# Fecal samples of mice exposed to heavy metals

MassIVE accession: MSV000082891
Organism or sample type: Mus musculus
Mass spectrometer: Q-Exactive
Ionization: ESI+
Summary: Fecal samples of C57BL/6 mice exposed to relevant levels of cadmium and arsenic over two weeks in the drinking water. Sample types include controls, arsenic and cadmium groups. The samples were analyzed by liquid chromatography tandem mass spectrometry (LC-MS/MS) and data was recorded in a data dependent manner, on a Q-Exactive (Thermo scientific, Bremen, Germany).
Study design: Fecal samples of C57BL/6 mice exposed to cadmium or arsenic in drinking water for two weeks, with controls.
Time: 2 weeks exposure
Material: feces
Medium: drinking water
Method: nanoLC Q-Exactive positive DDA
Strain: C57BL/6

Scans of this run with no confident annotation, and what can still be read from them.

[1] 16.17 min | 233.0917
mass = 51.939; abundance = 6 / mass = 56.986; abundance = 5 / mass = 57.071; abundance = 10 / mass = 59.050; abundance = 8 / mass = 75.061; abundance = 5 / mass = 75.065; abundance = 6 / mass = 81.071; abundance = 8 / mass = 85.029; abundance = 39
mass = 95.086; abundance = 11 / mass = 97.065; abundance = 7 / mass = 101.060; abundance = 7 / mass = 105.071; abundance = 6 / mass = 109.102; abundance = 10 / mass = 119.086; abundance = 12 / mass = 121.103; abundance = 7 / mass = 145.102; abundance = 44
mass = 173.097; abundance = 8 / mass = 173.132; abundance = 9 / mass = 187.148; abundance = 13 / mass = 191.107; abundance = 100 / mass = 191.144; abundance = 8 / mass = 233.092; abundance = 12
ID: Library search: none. No confident formula. By mass alone: 119.086 C9H11+, 109.102 C8H13+, 105.071 C8H9+, 101.060 C5H9O2+, 97.065 C6H9O+, 95.086 C7H11+, 85.029 C4H5O2+, 81.071 C6H9+, 57.071 C4H9+.

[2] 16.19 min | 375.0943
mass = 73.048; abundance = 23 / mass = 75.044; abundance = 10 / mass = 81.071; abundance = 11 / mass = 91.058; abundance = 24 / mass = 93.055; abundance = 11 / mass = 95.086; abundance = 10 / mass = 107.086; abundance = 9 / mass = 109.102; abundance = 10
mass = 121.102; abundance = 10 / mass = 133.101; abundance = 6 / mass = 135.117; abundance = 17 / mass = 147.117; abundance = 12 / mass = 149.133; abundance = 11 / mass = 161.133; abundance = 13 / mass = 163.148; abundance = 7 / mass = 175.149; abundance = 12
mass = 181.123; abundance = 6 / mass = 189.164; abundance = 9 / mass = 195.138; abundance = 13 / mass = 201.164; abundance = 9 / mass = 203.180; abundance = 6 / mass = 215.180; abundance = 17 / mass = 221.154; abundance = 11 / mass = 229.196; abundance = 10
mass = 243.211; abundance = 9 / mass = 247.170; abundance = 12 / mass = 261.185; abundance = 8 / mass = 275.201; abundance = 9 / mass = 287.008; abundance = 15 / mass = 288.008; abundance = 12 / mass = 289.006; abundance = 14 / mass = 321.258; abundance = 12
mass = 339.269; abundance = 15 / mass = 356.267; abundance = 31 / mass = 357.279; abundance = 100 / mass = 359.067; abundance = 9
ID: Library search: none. No confident formula. By mass alone: 163.148 C12H19+, 161.133 C12H17+, 149.133 C11H17+, 147.117 C11H15+, 135.117 C10H15+, 133.101 C10H13+, 121.102 C9H13+, 109.102 C8H13+, 107.086 C8H11+, 95.086 C7H11+, 93.055 C3H9O3+, 81.071 C6H9+, 75.044 C3H7O2+.

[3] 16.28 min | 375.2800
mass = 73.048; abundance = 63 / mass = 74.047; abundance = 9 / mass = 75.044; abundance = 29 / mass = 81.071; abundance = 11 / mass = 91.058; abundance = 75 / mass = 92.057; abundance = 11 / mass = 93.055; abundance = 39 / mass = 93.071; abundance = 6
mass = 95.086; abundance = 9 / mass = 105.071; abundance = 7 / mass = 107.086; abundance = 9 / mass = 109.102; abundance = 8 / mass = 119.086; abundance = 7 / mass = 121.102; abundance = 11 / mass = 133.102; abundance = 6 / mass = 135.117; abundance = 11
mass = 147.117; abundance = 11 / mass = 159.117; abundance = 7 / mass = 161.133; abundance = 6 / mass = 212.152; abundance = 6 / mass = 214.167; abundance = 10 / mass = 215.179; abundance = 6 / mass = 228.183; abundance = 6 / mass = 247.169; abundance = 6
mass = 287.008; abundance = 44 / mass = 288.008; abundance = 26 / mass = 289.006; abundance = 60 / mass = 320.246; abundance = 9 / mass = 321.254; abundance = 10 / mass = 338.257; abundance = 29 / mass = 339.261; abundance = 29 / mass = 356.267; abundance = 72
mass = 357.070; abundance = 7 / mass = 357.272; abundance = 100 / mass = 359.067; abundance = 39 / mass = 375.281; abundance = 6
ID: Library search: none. No confident formula. By mass alone: 161.133 C12H17+, 147.117 C11H15+, 135.117 C10H15+, 133.102 C10H13+, 121.102 C9H13+, 119.086 C9H11+, 109.102 C8H13+, 107.086 C8H11+, 105.071 C8H9+, 95.086 C7H11+, 93.071 C7H9+, 93.055 C3H9O3+, 81.071 C6H9+, 75.044 C3H7O2+.

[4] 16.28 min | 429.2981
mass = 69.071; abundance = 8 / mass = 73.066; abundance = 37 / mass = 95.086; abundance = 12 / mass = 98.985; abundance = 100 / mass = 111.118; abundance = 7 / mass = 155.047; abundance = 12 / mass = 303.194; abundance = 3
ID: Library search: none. Formula candidates: C25H42NaO4+, score 0.60. Top candidate: [M+Na]+ of C25H42O4. If C25H42NaO4+: fragment formulas: 155.047 C9H8NaO+, 111.118 C8H15+, 95.086 C7H11+, 73.066 C4H9O+, 69.071 C5H9+.

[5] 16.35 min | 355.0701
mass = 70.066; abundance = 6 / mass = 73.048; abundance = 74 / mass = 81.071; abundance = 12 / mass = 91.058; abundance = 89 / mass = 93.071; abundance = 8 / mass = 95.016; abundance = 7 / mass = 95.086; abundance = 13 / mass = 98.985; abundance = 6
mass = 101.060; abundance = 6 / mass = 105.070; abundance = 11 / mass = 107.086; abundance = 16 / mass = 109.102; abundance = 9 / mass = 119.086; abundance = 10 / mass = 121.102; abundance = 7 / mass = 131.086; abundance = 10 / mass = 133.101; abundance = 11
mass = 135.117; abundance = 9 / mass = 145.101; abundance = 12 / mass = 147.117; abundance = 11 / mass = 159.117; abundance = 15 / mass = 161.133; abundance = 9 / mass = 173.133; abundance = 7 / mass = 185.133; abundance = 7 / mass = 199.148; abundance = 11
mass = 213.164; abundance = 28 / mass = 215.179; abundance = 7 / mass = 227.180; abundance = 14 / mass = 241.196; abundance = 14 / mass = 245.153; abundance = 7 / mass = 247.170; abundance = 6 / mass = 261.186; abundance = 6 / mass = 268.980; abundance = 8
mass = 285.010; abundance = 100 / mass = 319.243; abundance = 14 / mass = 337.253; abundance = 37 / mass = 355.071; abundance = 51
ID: Tentative composition C12H19O10S+. May be an in-source fragment.

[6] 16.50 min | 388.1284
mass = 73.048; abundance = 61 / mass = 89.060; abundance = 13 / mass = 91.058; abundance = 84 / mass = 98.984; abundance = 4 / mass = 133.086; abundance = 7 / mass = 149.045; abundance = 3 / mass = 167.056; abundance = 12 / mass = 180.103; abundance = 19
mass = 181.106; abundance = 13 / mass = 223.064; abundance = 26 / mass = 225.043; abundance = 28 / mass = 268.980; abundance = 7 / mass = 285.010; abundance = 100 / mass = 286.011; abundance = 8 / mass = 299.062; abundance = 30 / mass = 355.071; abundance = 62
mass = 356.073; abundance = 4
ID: Likely siloxane background ion.

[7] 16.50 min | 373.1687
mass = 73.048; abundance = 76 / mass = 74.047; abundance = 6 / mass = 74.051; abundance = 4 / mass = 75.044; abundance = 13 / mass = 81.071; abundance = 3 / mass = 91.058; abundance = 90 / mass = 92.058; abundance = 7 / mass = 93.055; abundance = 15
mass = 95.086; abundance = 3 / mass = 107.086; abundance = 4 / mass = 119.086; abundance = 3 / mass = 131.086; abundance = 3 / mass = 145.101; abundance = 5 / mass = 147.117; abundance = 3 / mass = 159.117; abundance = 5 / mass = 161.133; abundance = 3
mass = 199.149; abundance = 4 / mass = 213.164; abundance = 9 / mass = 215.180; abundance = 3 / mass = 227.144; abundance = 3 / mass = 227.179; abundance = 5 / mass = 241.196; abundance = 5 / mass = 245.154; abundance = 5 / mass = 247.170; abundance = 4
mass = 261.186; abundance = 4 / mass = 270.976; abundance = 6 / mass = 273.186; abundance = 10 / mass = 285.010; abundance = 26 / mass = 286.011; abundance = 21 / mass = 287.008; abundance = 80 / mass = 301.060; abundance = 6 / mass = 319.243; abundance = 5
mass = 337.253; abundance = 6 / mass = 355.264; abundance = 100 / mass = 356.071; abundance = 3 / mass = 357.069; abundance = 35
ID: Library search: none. No confident formula. By mass alone: 159.117 C12H15+, 93.055 C3H9O3+, 75.044 C3H7O2+.

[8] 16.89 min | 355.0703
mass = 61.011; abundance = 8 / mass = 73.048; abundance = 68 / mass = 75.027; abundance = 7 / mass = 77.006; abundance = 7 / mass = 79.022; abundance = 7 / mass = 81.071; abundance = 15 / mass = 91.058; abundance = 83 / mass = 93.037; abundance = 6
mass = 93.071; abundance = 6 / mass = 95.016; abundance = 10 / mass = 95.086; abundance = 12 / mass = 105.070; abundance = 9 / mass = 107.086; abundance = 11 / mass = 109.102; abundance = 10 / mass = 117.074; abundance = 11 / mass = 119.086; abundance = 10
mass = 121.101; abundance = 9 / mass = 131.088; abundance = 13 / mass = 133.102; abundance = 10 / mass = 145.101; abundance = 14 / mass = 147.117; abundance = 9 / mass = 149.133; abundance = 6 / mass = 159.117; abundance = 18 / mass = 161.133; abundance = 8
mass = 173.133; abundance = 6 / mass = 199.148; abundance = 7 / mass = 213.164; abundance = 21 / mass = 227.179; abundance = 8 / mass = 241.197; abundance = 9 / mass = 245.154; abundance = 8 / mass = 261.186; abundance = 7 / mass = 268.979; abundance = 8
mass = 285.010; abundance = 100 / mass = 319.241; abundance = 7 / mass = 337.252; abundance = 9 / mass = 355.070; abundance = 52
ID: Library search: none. No confident formula. By mass alone: 149.133 C11H17+, 147.117 C11H15+, 145.101 C11H13+, 133.102 C10H13+, 121.101 C9H13+, 119.086 C9H11+, 109.102 C8H13+, 107.086 C8H11+, 105.070 C8H9+, 95.086 C7H11+, 93.071 C7H9+, 81.071 C6H9+.

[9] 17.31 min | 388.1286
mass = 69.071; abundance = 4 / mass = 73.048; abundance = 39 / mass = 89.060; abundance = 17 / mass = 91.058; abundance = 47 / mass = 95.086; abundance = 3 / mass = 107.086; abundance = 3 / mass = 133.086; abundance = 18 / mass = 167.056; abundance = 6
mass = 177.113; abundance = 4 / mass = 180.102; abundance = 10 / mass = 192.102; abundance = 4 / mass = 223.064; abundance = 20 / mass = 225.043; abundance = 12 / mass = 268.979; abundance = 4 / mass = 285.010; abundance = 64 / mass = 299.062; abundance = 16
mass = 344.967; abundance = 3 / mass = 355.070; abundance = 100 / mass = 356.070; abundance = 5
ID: Likely siloxane background ion.

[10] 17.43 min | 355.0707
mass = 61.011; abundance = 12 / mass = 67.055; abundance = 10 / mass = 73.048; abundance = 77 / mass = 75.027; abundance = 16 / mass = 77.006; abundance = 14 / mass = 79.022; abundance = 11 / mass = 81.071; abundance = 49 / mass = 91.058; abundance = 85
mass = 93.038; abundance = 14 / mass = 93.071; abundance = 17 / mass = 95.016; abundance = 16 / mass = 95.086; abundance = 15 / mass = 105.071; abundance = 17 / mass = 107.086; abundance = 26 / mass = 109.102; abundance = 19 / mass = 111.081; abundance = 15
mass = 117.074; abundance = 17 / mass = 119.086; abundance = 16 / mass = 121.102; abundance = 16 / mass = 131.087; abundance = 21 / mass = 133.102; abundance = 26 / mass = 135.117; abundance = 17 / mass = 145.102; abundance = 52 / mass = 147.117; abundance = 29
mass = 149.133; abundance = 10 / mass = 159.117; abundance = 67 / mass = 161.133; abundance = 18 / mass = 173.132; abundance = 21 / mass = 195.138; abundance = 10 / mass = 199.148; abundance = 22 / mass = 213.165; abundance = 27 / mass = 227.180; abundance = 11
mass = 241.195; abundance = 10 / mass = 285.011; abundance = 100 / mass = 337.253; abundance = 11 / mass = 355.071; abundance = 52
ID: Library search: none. No confident formula. By mass alone: 149.133 C11H17+, 147.117 C11H15+, 145.102 C11H13+, 135.117 C10H15+, 133.102 C10H13+, 131.087 C10H11+, 121.102 C9H13+, 119.086 C9H11+, 111.081 C7H11O+, 109.102 C8H13+, 107.086 C8H11+, 105.071 C8H9+, 95.086 C7H11+, 93.071 C7H9+, 81.071 C6H9+, 67.055 C5H7+.

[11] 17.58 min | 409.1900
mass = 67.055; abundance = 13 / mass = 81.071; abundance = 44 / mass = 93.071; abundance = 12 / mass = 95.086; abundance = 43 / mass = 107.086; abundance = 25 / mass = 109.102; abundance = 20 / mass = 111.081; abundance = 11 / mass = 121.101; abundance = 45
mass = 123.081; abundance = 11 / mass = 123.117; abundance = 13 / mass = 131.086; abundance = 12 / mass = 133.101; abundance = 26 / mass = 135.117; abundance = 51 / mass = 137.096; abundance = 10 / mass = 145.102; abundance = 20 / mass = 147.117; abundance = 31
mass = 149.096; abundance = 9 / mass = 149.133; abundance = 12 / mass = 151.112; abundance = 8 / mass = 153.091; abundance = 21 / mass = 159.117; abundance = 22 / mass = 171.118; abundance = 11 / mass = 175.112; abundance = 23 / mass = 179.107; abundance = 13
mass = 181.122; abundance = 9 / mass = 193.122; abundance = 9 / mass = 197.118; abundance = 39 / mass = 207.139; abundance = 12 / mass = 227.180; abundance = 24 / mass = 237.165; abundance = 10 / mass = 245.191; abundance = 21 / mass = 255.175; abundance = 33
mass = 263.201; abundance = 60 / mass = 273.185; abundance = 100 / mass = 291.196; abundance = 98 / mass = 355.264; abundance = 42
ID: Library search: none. No confident formula. By mass alone: 171.118 C13H15+, 159.117 C12H15+, 149.133 C11H17+, 147.117 C11H15+, 145.102 C11H13+, 135.117 C10H15+, 133.101 C10H13+, 131.086 C10H11+, 123.117 C9H15+, 121.101 C9H13+, 111.081 C7H11O+, 109.102 C8H13+, 107.086 C8H11+, 95.086 C7H11+, 93.071 C7H9+, 81.071 C6H9+, 67.055 C5H7+.

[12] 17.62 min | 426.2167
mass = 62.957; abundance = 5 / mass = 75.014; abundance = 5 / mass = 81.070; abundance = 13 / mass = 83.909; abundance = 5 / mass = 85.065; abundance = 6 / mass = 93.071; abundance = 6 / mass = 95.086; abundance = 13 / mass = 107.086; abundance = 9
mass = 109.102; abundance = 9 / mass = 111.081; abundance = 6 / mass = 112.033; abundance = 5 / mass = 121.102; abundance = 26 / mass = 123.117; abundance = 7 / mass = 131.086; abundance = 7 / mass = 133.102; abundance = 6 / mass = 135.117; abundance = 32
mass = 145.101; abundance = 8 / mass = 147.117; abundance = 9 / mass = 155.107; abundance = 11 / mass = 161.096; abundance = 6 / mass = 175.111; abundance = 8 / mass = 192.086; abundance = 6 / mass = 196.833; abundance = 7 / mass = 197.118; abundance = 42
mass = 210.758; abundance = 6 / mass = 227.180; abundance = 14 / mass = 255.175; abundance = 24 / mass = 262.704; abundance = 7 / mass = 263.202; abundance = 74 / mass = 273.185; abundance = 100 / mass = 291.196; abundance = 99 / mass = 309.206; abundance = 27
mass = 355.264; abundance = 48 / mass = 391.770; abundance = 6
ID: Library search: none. No confident formula. By mass alone: 147.117 C11H15+, 145.101 C11H13+, 135.117 C10H15+, 133.102 C10H13+, 131.086 C10H11+, 123.117 C9H15+, 121.102 C9H13+, 111.081 C7H11O+, 109.102 C8H13+, 107.086 C8H11+, 95.086 C7H11+, 93.071 C7H9+, 85.065 C5H9O+, 81.070 C6H9+.

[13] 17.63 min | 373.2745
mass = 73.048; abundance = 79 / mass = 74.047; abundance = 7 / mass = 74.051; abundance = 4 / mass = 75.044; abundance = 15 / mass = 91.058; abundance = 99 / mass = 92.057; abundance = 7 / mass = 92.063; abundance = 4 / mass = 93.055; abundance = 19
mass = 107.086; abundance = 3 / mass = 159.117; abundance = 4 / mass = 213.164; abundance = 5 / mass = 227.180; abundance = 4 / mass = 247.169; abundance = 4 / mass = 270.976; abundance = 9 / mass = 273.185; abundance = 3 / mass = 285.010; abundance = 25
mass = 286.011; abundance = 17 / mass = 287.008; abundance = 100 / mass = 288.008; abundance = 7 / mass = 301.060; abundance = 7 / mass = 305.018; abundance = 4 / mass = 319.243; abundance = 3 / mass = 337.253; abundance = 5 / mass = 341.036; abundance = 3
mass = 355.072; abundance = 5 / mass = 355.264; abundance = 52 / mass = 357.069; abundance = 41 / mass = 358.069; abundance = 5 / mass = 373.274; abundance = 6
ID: Tentative composition C24H37O3+. Some main peaks are unassigned, so the spectrum may be mixed.

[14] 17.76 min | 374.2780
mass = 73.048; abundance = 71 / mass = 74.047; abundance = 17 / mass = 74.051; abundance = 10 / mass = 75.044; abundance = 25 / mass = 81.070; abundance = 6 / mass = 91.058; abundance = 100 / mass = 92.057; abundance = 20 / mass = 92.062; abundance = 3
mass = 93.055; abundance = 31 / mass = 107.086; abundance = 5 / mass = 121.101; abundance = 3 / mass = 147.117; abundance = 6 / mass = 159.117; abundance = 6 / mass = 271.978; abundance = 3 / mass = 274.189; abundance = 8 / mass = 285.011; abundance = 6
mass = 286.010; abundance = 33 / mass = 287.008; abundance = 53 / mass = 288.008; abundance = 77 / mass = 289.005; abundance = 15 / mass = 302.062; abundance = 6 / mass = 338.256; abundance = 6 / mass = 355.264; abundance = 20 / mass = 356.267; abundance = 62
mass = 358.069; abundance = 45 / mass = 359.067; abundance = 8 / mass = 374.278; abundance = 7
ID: Tentative composition C24H37O3+. What was isolated is the M+1 isotope of that ion.

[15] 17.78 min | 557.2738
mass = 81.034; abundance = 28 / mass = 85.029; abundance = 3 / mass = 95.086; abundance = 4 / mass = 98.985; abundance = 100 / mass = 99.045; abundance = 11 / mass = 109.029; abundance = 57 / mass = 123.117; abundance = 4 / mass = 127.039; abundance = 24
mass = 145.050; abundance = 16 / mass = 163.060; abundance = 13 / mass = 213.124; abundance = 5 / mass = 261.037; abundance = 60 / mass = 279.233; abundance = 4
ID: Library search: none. Formula candidates: C24H46O12P+, score 0.77; C29H42NaO9+, score 0.09. Top candidate: [M+H]+ of C24H45O12P. If C24H46O12P+: assigned ions: 279.233 C18H31O2+, 261.037 C6H14O9P+, 163.060 C6H11O5+, 145.050 C6H9O4+, 127.039 C6H7O3+, 109.029 C6H5O2+, 99.045 C5H7O2+, 98.985 H4O4P+, 95.086 C7H11+, 81.034 C5H5O+.

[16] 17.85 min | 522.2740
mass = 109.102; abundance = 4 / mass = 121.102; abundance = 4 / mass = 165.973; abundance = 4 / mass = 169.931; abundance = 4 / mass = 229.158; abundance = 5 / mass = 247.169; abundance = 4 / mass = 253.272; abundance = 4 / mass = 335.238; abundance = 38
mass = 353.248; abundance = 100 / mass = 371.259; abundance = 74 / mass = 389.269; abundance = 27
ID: Tentative composition C24H44NO9S+. Another ion of the same compound would help confirm this.
